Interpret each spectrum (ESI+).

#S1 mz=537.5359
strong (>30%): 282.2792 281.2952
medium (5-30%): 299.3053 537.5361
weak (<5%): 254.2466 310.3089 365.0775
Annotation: [M+H]+ of C34H68N2O2; probably N-[2-(hexadecanoylamino)ethyl]hexadecanamide, CCCCCCCCCCCCCCCC(=O)NCCNC(=O)CCCCCCCCCCCCCCC or a near isomer. Estimated probability 0.73. Retention 7.1 min.
Fragment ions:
  281.2952 C18H37N2+
  282.2792 C18H36NO+
  299.3053 C18H39N2O+
  537.5361 precursor
Possible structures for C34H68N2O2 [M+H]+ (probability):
  N-[2-(hexadecanoylamino)ethyl]hexadecanamide, CCCCCCCCCCCCCCCC(=O)NCCNC(=O)CCCCCCCCCCCCCCC: 73%
  2-hexyl-N-[2-(2-hexyldecanoylamino)ethyl]decanamide, CCCCCCCCC(CCCCCC)C(=O)NCCNC(=O)C(CCCCCC)CCCCCCCC: 4%
  other: 23%

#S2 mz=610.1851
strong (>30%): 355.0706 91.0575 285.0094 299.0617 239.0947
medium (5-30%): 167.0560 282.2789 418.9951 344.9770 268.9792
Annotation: Reads as siloxane background ion. Estimated probability 0.95. Retention 7.3 min.

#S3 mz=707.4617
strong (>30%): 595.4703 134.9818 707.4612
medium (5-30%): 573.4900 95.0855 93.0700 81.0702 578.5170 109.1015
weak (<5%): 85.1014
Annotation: Ion C38H69NaO8P+, likely [M+Na]+ of C38H69O8P; structure open. Likely class: Glycerophospholipids. Estimated probability 0.94. Retention 7.3 min.
Fragment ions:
  81.0702 C6H9+
  85.1014 C6H13+
  93.0700 C7H9+
  95.0855 C7H11+
  109.1015 C8H13+
  134.9818 CH5NaO4P+
  573.4900 C37H65O4+
  707.4612 precursor
Possible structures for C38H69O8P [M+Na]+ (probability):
  CCC=CCC=CCC=CCCCCCCCC(=O)OC(COC(=O)CCCCCCCCCCCCCCC)COP(=O)(O)OC: 30%
  CCC=CCC=CCC=CCCCCCCCC(=O)OCC(COP(=O)(O)OC)OC(=O)CCCCCCCCCCCCCCC (in silico): 4%
  CCCCC=CCC=CCCCCCCCC(=O)OC(COC(=O)CCCCCCCC=CCCCCCCC)COP(=O)(O)OC: 3%
  other: 63%

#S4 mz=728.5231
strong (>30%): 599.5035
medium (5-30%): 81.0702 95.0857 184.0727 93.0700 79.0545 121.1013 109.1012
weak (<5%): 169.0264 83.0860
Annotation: Tentative composition C40H75NO8P+. Estimated probability 0.85. Retention 7.3 min.
Fragment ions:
  79.0545 C6H7+
  81.0702 C6H9+
  83.0860 C6H11+
  93.0700 C7H9+
  95.0857 C7H11+
  109.1012 C8H13+
  121.1013 C9H13+
  169.0264 C4H10O5P+
  184.0727 C5H15NO4P+
  599.5035 C39H67O4+

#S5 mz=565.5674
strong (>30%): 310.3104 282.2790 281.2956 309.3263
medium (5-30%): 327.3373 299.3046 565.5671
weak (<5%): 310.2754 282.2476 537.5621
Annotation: [M+H]+ of C36H72N2O2; probably N-[2-(hexadecanoylamino)ethyl]octadecanamide, CCCCCCCCCCCCCCCCCC(=O)NCCNC(=O)CCCCCCCCCCCCCCC or a near isomer. Estimated probability 0.73. Retention 7.4 min.
Fragment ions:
  281.2956 C18H37N2+
  282.2790 C18H36NO+
  299.3046 C18H39N2O+
  309.3263 C20H41N2+
  310.3104 C20H40NO+
  327.3373 C20H43N2O+
  565.5671 precursor
Possible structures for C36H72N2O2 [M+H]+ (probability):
  N-[2-(hexadecanoylamino)ethyl]octadecanamide, CCCCCCCCCCCCCCCCCC(=O)NCCNC(=O)CCCCCCCCCCCCCCC: 73%
  other: 27%

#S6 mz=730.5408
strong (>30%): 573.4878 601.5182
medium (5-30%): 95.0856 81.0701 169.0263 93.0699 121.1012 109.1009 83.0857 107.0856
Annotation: Tentative composition C40H77NO8P+. Estimated probability 0.55. Retention 7.4 min.
Fragment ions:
  81.0701 C6H9+
  83.0857 C6H11+
  93.0699 C7H9+
  95.0856 C7H11+
  107.0856 C8H11+
  109.1009 C8H13+
  121.1012 C9H13+
  169.0263 C4H10O5P+
  573.4878 C37H65O4+
  601.5182 C39H69O4+

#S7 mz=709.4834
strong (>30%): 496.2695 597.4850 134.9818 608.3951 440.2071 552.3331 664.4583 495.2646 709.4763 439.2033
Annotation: The ion is C38H71NaO8P+. Retention 7.5 min.

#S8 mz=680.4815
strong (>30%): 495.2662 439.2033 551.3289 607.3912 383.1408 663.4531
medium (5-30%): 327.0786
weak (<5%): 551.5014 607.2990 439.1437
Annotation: [M+NH4]+ of C42H63O4P, probably Tris(2,4-di-tert-butylphenyl)phosphate, CC(C)(C)c1ccc(OP(=O)(Oc2ccc(C(C)(C)C)cc2C(C)(C)C)Oc2ccc(C(C)(C)C)cc2C(C)(C)C)c(C(C)(C)C)c1. Estimated probability 0.84. Retention 7.5 min.
Fragment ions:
  327.0786 C18H16O4P+
  383.1408 C22H24O4P+
  439.2033 C26H32O4P+
  495.2662 C30H40O4P+
  551.3289 C34H48O4P+
  607.3912 C38H56O4P+
  663.4531 C42H64O4P+
Possible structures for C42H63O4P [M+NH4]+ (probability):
  Tris(2,4-di-tert-butylphenyl)phosphate, CC(C)(C)c1ccc(OP(=O)(Oc2ccc(C(C)(C)C)cc2C(C)(C)C)Oc2ccc(C(C)(C)C)cc2C(C)(C)C)c(C(C)(C)C)c1: 84%
  other: 16%

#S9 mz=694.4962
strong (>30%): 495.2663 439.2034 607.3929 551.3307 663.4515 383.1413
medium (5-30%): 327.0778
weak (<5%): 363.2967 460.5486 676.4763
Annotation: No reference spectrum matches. Formula candidates: C43H69NO4P+, score 0.15. Neutral losses: CH5N to 663.4515. Retention 7.6 min.

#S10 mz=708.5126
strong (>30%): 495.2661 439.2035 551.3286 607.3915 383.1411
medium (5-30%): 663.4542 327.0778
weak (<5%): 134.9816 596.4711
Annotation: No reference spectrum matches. Formula candidates: C44H71NO4P+, score 0.10. Neutral losses: C2H7N to 663.4542. Retention 7.6 min.

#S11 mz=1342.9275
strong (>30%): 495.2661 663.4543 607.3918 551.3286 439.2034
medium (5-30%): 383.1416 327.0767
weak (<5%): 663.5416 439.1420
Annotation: Tentative composition C84H130NO8P2+. Another ion of the same compound would help confirm this. Some main peaks are unassigned, so the spectrum may be mixed. Retention 7.6 min.

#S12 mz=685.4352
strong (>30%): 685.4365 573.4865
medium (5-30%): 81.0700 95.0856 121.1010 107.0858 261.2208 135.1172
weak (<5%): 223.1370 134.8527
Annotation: The ion is C42H63NaO4P+. Another ion of the same compound would help confirm this. Estimated probability 0.92. Retention 7.6 min.
Fragment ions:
  81.0700 C6H9+
  95.0856 C7H11+
  107.0858 C8H11+
  121.1010 C9H13+
  135.1172 C10H15+
  261.2208 C18H29O+
  685.4365 precursor

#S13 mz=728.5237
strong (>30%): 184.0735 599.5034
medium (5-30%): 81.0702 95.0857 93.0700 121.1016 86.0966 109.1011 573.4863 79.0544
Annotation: Tentative composition C40H75NO8P+. Estimated probability 0.58. Retention 7.7 min.
Fragment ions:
  79.0544 C6H7+
  81.0702 C6H9+
  86.0966 C5H12N+
  93.0700 C7H9+
  95.0857 C7H11+
  109.1011 C8H13+
  121.1016 C9H13+
  184.0735 C5H15NO4P+
  573.4863 C37H65O4+
  599.5034 C39H67O4+

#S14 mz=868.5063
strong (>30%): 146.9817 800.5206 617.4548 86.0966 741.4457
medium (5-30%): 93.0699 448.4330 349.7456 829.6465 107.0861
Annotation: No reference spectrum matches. No formula scored well. Small ions: 107.0861 C8H11+, 93.0699 C7H9+, 86.0966 C5H12N+. Possible markers: 86.0966 (leucine or isoleucine immonium). Retention 7.7 min.

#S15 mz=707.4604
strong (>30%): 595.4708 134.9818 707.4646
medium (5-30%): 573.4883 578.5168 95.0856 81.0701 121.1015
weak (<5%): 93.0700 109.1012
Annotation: Ion C38H69NaO8P+, likely [M+Na]+ of C38H69O8P; structure open. Retention 7.7 min.

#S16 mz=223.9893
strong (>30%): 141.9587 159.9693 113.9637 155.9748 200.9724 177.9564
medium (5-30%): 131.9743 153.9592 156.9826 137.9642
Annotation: Reads as inorganic or metal-containing ion. Estimated probability 0.80. Retention 7.7 min.

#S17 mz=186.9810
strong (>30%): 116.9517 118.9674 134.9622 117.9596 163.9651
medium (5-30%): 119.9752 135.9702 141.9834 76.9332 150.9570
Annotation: Reads as inorganic or metal-containing ion. Estimated probability 0.80. Retention 7.7 min.

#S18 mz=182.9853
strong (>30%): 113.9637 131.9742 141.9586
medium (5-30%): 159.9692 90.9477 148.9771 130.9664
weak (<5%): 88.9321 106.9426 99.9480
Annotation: Reads as inorganic or metal-containing ion. Estimated probability 0.80. Retention 7.8 min.

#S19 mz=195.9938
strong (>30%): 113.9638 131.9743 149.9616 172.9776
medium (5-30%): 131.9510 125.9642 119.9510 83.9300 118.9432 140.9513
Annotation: Reads as inorganic or metal-containing ion. Estimated probability 0.80. Retention 7.8 min.

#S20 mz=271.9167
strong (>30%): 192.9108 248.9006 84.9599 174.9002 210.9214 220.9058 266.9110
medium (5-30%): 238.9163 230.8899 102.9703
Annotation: Reads as inorganic or metal-containing ion. Estimated probability 0.80. Retention 7.8 min.

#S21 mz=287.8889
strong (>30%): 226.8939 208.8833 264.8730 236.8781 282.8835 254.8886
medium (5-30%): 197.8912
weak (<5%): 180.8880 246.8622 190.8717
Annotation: Reads as inorganic or metal-containing ion. Estimated probability 0.80. Retention 7.8 min.

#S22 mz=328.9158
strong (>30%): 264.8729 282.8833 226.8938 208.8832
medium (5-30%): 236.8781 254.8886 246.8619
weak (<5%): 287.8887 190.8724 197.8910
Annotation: Reads as inorganic or metal-containing ion. Estimated probability 0.80. Retention 7.8 min.

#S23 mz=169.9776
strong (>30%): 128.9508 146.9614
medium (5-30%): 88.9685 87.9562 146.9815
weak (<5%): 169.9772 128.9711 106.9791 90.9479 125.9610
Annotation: Reads as inorganic or metal-containing ion. Estimated probability 0.80. Retention 7.8 min.

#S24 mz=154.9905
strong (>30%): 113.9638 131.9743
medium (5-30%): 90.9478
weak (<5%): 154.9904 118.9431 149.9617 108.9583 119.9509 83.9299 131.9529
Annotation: Reads as inorganic or metal-containing ion. Estimated probability 0.80. Retention 7.8 min.

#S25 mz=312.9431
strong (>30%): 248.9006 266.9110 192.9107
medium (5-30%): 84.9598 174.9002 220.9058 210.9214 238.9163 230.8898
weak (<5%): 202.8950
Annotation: Reads as inorganic or metal-containing ion. Estimated probability 0.80. Retention 7.8 min.

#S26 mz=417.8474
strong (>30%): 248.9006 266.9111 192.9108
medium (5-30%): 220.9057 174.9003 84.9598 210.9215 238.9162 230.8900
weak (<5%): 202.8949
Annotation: Reads as inorganic or metal-containing ion. Estimated probability 0.80. Retention 7.8 min.

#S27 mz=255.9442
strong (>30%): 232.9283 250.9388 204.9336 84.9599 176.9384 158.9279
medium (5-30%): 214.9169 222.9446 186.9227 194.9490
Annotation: Reads as inorganic or metal-containing ion. Estimated probability 0.80. Retention 7.8 min.

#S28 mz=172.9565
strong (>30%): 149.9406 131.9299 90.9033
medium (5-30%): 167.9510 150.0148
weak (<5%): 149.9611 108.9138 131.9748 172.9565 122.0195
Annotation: Reads as inorganic or metal-containing ion. Estimated probability 0.80. Retention 7.8 min.

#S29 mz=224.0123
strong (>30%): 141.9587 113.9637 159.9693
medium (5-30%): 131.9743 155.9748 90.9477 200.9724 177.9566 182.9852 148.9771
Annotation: Reads as inorganic or metal-containing ion. Estimated probability 0.80. Retention 7.8 min.

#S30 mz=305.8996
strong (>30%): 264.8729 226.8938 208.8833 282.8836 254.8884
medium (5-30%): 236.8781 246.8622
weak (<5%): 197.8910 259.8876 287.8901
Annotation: Reads as inorganic or metal-containing ion. Estimated probability 0.80. Retention 7.8 min.

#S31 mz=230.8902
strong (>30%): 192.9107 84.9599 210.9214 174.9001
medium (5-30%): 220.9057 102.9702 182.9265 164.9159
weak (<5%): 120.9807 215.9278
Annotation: Reads as inorganic or metal-containing ion. Estimated probability 0.80. Retention 7.8 min.

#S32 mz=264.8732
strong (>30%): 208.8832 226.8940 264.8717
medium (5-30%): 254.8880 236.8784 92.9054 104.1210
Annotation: Reads as inorganic or metal-containing ion. Estimated probability 0.80. Retention 7.8 min.

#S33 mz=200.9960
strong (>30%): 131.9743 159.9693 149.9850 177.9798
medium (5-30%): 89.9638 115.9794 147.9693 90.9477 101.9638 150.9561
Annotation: Reads as inorganic or metal-containing ion. Estimated probability 0.80. Retention 7.8 min.

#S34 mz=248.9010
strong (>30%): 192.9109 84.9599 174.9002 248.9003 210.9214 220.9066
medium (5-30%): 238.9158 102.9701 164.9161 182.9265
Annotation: Reads as inorganic or metal-containing ion. Estimated probability 0.80. Retention 7.8 min.

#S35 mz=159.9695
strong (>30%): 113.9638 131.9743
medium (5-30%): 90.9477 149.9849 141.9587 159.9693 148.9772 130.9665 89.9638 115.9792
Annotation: Reads as inorganic or metal-containing ion. Estimated probability 0.80. Retention 7.8 min.

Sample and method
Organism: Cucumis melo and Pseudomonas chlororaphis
Mass spectrometer: Q Exactive
Preparation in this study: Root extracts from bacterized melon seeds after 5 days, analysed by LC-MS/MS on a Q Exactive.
Setting: root position: extremo
Strain: 3610
Time: 5 days
Material: seed root
Dataset: Bacterized roots 3
